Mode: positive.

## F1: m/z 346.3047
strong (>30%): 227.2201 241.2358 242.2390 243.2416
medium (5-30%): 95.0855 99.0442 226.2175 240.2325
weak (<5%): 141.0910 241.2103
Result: Low-mass fragments fit 99.0442 C5H7O2+, 95.0855 C7H11+. No formula scored well. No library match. It comes off at 256 s.

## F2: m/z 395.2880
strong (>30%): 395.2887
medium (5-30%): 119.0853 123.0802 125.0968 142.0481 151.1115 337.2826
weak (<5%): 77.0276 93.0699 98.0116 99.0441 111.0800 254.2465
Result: Low-mass fragments fit 123.0802 C8H11O+, 119.0853 C9H11+, 99.0441 C5H7O2+, 93.0699 C7H9+. No formula scored well. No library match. It comes off at 279 s.

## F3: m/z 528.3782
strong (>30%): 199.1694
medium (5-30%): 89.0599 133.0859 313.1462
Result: Low-mass fragments fit 133.0859 C6H13O3+, 89.0599 C4H9O2+. No formula scored well. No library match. It comes off at 282 s.

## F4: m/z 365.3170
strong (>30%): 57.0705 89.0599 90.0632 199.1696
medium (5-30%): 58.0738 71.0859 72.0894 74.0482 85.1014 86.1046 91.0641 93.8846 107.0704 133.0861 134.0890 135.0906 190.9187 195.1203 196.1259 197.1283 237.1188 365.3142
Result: Low-mass fragments fit 133.0861 C6H13O3+, 107.0704 C4H11O3+, 89.0599 C4H9O2+, 85.1014 C6H13+, 71.0859 C5H11+. No formula scored well. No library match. It comes off at 302 s.

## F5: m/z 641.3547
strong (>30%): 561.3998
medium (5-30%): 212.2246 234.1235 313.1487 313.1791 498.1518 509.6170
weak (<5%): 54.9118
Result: Likely formula C28H58O12S ([M+Na]+, ion C28H58NaO12S+). This ion alone may not settle the call. (p = 0.77). It comes off at 314 s.
Peak formulas, by exact mass: 561.3998 = C28H58NaO9+

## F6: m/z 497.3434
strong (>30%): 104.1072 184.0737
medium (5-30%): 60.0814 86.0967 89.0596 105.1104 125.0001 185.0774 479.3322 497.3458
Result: Composition C24H51NO7P+; not identified further. Class: Glycerophospholipids. The selected precursor is its M+1 isotope peak. (p = 0.98). It comes off at 314 s.

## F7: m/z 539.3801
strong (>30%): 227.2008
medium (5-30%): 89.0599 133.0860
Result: Ion formula probably C27H55O10+. Class: Glycerolipids. (p = 0.77). It comes off at 321 s.
Peak formulas, by exact mass: 227.2008 = C14H27O2+; 133.0860 = C6H13O3+; 89.0599 = C4H9O2+

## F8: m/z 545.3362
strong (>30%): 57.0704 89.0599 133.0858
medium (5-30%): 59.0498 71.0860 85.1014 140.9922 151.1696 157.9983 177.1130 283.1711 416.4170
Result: Ion formula probably C25H53O10S+. This ion alone may not settle the call. (p = 0.68). It comes off at 333 s.
Peak formulas, by exact mass: 177.1130 = C8H17O4+; 133.0858 = C6H13O3+; 89.0599 = C4H9O2+; 85.1014 = C6H13+; 71.0860 = C5H11+; 59.0498 = C3H7O+; 57.0704 = C4H9+

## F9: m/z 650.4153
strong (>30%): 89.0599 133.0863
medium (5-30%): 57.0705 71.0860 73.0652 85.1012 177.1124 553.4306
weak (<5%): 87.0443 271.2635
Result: Likely formula C29H60O12S ([M+NH4]+, ion C29H64NO12S+). (p = 0.77). It comes off at 334 s.
Peak formulas, by exact mass: 553.4306 = C29H61O9+; 271.2635 = C17H35O2+; 177.1124 = C8H17O4+; 133.0863 = C6H13O3+; 89.0599 = C4H9O2+; 87.0443 = C4H7O2+; 85.1012 = C6H13+; 73.0652 = C4H9O+; 71.0860 = C5H11+; 57.0705 = C4H9+
Ranked candidates for C29H60O12S [M+NH4]+: CCCCCCCCCCCCCOCCOCCOCCOCCOCCOCCOCCOCCOS(=O)(=O)O 0.48; other 0.52

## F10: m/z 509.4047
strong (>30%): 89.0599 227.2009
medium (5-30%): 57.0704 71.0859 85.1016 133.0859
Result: Ion formula probably C27H57O8+. Class: Organooxygen compounds. This scan alone may not settle the call. (p = 0.89). It comes off at 336 s.
Peak formulas, by exact mass: 227.2009 = C14H27O2+; 85.1016 = C6H13+; 71.0859 = C5H11+; 57.0704 = C4H9+

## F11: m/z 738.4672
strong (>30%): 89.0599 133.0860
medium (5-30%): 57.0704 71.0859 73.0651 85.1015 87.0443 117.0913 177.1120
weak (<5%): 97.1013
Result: Low-mass fragments fit 133.0860 C6H13O3+, 117.0913 C6H13O2+, 89.0599 C4H9O2+, 87.0443 C4H7O2+, 85.1015 C6H13+, 73.0651 C4H9O+, 71.0859 C5H11+, 57.0704 C4H9+. Tentative formulas, best first: C40H65N3NaO8+, score 0.22. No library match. It comes off at 336 s.

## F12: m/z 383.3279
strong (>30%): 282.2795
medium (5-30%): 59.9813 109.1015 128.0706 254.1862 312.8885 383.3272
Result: Tentative formulas, best first: C22H43N2O3+, score 0.54. Top candidate: [M+H]+ of C22H42N2O3. Assuming C22H43N2O3+: fragments: 282.2795 C18H36NO+, 128.0706 C6H10NO2+, 109.1015 C8H13+. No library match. It comes off at 370 s.

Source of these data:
Organism: Homo sapiens
MS platform: Q Exactive
Material: skin swab
Title: Pharm vs Control Skin study
Accession: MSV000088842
